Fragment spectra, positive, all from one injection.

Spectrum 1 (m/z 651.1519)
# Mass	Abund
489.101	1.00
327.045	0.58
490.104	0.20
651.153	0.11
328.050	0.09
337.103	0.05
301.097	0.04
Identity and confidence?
Best ion formula, uncertain: C27H32NaO17+. Eluted at 205 s.
Peak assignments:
- 651.153 precursor
- 337.103 C18H18NaO5+
- 327.045 C15H12NaO7+

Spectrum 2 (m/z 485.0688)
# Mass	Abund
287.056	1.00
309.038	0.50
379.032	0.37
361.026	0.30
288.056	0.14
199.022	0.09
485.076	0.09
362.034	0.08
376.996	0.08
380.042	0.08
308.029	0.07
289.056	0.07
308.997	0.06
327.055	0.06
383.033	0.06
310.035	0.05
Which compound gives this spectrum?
Tentatively Luteolin 7-glucuronide, O=C(O)C1OC(Oc2cc(O)c3c(=O)cc(-c4ccc(O)c(O)c4)oc3c2)C(O)C(O)C1O or a related isomer (C21H18O12, [M+Na]+). Class: Flavonoids. Eluted at 242 s.
Peak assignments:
- 289.056 C11H13O9+
- 287.056 C15H11O6+
- 199.022 C6H8NaO6+
Possible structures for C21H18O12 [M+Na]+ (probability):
- Scutellarein-7-glucuronide, O=C(O)C1OC(Oc2cc3oc(-c4ccc(O)cc4)cc(=O)c3c(O)c2O)C(O)C(O)C1O: 0.26
- Luteolin 7-glucuronide, O=C(O)C1OC(Oc2cc(O)c3c(=O)cc(-c4ccc(O)c(O)c4)oc3c2)C(O)C(O)C1O: 0.06
- Kaempferol 3-glucuronide, O=C(O)C1OC(Oc2c(-c3ccc(O)cc3)oc3cc(O)cc(O)c3c2=O)C(O)C(O)C1O: 0.06
- something else: 0.62

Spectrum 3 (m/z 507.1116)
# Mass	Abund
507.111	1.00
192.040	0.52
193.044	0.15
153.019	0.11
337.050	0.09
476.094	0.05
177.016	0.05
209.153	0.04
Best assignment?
Tentatively COc1cc(O)cc(OC)c1OC1OC(COC(=O)c2cc(O)c(O)c(O)c2)C(O)C(O)C1O or a related isomer (C21H24O13, [M+Na]+). Class: Organooxygen compounds. Eluted at 159 s.
Peak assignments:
- 507.111 precursor
- 209.153 C13H21O2+
- 192.040 C8H9NaO4+•
- 177.016 C7H6NaO4+

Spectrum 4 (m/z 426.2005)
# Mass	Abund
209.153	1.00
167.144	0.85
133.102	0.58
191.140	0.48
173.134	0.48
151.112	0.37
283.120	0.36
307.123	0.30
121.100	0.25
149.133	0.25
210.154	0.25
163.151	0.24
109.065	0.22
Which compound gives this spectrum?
Low-mass fragments fit 151.112 C10H15O+, 109.065 C7H9O+. Eluted at 147 s.

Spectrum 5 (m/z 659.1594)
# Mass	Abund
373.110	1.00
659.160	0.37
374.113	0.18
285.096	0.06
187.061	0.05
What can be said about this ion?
Tentatively CC(=O)OC1C(O)C(CO)OC(Oc2c(-c3ccc(O)cc3)oc3cc(O)cc(O)c3c2=O)C1OC1OC(C)C(O)C(O)C1O or a related isomer (C29H32O16, [M+Na]+). Class: Flavonoids. Eluted at 273 s.

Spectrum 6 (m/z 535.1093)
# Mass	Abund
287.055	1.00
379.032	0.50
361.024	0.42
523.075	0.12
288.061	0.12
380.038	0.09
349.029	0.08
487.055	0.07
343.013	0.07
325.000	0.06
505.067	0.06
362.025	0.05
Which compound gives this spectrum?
Likely Luteolin 7-O-(6''-malonylglucoside), O=C(O)CC(=O)OCC1OC(Oc2cc(O)c3c(=O)cc(-c4ccc(O)c(O)c4)oc3c2)C(O)C(O)C1O or a close isomer (C24H22O14, [M+H]+). Eluted at 247 s.

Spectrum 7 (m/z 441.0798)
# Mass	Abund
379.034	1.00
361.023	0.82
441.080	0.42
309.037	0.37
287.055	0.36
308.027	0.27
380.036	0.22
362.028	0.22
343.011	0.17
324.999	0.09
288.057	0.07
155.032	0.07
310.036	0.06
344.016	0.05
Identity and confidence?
C20H18NaO10+; most likely C20H18O10 as [M+Na]+. No structure assigned. Some main peaks are unassigned, so the spectrum may be mixed. Eluted at 252 s.

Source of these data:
Source given for the study: food metagenome
MS platform: maXis
Run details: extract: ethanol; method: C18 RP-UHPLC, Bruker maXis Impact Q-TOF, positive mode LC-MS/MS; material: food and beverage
Data set: Global Foodomics dataset 3500
